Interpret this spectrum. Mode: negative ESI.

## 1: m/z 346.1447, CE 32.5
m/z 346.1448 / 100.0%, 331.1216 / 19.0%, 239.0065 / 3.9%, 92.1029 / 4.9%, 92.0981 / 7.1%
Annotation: Ion formula probably C22H20NO3-. RT = 2.2 min

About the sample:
Organism or sample type: Homo sapiens
Instrument: Thermo Q Exactive Orbitrap
Study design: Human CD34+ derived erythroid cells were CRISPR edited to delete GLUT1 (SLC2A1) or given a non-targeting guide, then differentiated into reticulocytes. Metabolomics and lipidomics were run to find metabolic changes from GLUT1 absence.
Material: cultured CD34+-derived reticulocytes
Method: lipidomics, negative mode
Extract: MeOH:MeCN:H2O (5:3:2)
Study: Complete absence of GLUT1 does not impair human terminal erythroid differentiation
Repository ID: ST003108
